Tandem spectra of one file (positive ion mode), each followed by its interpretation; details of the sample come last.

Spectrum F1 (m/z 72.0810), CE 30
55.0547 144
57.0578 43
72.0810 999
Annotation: Ion formula C4H10N+; adduct and structure open. RT = 14.2 min.
Peak formulas, by exact mass: 55.0547 C4H7+ (NH3 lost); 72.0810 C4H10N+ (precursor)

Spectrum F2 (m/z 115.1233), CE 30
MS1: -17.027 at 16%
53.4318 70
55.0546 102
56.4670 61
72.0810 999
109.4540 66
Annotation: Ion C6H15N2+, likely [M+H]+ of C6H14N2; structure open. RT = 14.3 min.
Peak formulas, by exact mass: 55.0546 C4H7+ (C2H8N2 lost); 72.0810 C4H10N+ (C2H5N lost)

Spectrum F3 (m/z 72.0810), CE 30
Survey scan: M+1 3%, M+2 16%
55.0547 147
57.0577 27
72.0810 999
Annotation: Ion formula C4H10N+; adduct and structure open. RT = 14.2 min.
Peak formulas, by exact mass: 55.0547 C4H7+ (NH3 lost); 72.0810 C4H10N+ (precursor)

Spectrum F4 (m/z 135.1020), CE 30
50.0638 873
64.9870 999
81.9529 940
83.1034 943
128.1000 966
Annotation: Ion formula probably C6H15O3+. Much of the strong signal is not assigned to this ion. RT = 14.3 min

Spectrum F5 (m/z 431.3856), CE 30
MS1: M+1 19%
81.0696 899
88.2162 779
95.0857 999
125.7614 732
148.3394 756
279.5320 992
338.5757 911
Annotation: Ion formula probably C24H51N2O4+. A better scan would help confirm this. Much of the strong signal is not assigned to this ion. RT = 14.1 min

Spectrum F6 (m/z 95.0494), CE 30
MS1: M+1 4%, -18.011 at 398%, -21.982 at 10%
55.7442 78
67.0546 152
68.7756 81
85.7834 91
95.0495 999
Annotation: Ion formula C6H7O+; adduct and structure open. A better scan would help confirm this. RT = 14.2 min

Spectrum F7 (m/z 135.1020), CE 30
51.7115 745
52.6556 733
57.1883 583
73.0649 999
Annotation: Ion formula C6H15O3+; adduct and structure open. A better scan would help confirm this. Much of the strong signal is not assigned to this ion. RT = 14.1 min

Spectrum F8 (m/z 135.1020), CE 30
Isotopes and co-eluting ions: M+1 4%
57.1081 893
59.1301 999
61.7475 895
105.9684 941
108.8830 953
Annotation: Ion formula C6H15O3+; adduct and structure open. A better scan would help confirm this. Much of the strong signal is not assigned to this ion. RT = 14.2 min

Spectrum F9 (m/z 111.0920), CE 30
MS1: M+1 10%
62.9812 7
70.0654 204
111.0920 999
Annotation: Ion formula C6H11N2+; adduct and structure open. A better scan would help confirm this. RT = 14.2 min.
Peak formulas, by exact mass: 70.0654 C4H8N+ (C2H3N lost); 111.0920 C6H11N2+ (precursor)

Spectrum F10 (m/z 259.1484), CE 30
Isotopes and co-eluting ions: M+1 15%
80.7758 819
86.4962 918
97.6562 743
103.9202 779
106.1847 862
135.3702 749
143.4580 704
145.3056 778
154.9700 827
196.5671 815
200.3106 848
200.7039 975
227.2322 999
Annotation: Likely inorganic or metal-containing ion. A better scan would help confirm this. RT = 14.2 min

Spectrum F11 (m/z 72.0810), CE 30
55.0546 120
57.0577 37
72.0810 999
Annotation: Ion formula C4H10N+; adduct and structure open. RT = 14.1 min.
Peak formulas, by exact mass: 55.0546 C4H7+ (NH3 lost); 72.0810 C4H10N+ (precursor)

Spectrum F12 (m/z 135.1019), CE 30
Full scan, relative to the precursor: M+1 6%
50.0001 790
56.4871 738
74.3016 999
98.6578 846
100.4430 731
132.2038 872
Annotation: Ion formula probably C6H15O3+. A better scan would help confirm this. Much of the strong signal is not assigned to this ion. RT = 14.2 min

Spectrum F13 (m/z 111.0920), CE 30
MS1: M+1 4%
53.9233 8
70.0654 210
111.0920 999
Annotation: Ion formula C6H11N2+; adduct and structure open. A better scan would help confirm this. RT = 14.3 min.
Peak formulas, by exact mass: 70.0654 C4H8N+ (C2H3N lost); 111.0920 C6H11N2+ (precursor)

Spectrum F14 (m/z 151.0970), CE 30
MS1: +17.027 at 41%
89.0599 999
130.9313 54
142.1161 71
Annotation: Ion C6H15O4+, likely [M+H]+ of C6H14O4; structure open. RT = 14.3 min.
Peak formulas, by exact mass: 89.0599 C4H9O2+ (C2H6O2 lost)
Candidates for C6H14O4 [M+H]+, with the chance of each: 0.41 Triethylene glycol, OCCOCCOCCO; 0.59 something else

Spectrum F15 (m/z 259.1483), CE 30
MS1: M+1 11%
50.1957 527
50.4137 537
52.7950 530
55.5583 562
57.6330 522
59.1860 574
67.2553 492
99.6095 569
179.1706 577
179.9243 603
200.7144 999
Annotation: Likely inorganic or metal-containing ion. A better scan would help confirm this. RT = 14.3 min

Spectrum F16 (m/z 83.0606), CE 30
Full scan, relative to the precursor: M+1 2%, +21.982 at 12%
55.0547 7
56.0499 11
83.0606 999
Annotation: Ion C4H7N2+, likely [M+H]+ of C4H6N2; structure open. RT = 14.1 min.
Peak formulas, by exact mass: 56.0499 C3H6N+ (HCN lost); 83.0606 C4H7N2+ (precursor)
Candidates for C4H6N2 [M+H]+, with the chance of each: 0.35 Fomepizole, Cc1cn[nH]c1; 0.05 4-methylimidazole, Cc1cnc[nH]1; 0.04 N-methylpyrazole, Cn1cccn1; 0.03 5-methyl-1H-pyrazole, Cc1ccn[nH]1; 0.03 1-Methylimidazole, Cn1ccnc1; 0.50 something else

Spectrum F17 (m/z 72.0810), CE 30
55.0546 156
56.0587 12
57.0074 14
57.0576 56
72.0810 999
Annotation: Ion C4H10N+, likely [M+H]+ of C4H9N; structure open. A better scan would help confirm this. RT = 14.3 min.
Peak formulas, by exact mass: 55.0546 C4H7+ (NH3 lost); 72.0810 C4H10N+ (precursor)
Candidates, with the chance of each: 0.38 Pyrrolidine, C1CCNC1 as [M+H]+; 0.05 1-amino-2-methylpropan-2-ol, CC(C)(O)CN as [M+H-H2O]+; 0.57 something else

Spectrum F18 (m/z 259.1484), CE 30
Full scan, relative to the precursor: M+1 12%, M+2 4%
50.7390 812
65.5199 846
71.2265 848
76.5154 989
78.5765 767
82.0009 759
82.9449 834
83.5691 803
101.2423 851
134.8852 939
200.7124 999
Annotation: Likely inorganic or metal-containing ion. A better scan would help confirm this. RT = 14.3 min

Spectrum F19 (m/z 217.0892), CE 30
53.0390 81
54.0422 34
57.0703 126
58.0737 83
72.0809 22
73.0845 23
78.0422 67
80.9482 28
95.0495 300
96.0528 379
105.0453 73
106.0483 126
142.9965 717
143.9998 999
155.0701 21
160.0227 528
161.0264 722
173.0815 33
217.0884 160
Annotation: Probably not a sample metabolite as such: magnesium adduct ion, MgC4H16N3O4Na+. RT = 14.3 min

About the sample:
Species: Homo sapiens
Instrument: Thermo Q Exactive Plus Orbitrap
Study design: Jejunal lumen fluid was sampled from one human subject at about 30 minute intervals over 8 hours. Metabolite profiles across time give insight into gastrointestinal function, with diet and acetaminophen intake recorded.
Material: jejunum lumen supernatant
Time: time point 12
Method: HILIC, positive mode
Sample: factor: Time point 12
Study: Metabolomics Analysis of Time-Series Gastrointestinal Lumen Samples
